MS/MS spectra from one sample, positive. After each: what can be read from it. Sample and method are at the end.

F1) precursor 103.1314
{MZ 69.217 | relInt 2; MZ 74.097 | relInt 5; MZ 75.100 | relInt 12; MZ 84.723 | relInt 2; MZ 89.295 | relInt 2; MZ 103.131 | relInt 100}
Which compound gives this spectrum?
Composition C6H16N+; not identified further. The selected precursor is its M+1 isotope peak. Observed at 3.7 min. CE 30.

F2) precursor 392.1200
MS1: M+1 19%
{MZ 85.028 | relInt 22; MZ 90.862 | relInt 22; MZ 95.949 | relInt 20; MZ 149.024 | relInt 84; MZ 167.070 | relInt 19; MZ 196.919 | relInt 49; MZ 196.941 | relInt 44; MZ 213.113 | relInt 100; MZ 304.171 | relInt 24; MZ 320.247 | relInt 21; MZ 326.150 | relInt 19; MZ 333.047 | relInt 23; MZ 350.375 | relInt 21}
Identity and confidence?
Tentative composition C15H22NO11+. A better scan would help confirm this. Observed at 3.7 min. CE 30.

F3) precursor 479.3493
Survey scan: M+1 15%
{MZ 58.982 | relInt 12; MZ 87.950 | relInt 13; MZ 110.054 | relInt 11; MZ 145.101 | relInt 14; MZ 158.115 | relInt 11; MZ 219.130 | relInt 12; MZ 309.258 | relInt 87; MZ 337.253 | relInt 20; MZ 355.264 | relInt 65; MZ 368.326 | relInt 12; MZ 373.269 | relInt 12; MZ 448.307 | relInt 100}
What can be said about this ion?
Formula candidates: C27H47N2O5+ (score 0.50, explains 44%). If C27H47N2O5+: peaks explained: 448.307 C26H42NO5+, 355.264 C24H35O2+, 337.253 C24H33O+, 145.101 C11H13+. Neutral losses: CH5N to 448.307. Observed at 3.9 min. CE 30.

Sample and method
Species: Homo sapiens
Mass spectrometer: Thermo Q Exactive Plus Orbitrap
Material: jejunum lumen supernatant
Time: time point 7
Method: HILIC, positive mode
Sample metadata: factor: Time point 7
Study: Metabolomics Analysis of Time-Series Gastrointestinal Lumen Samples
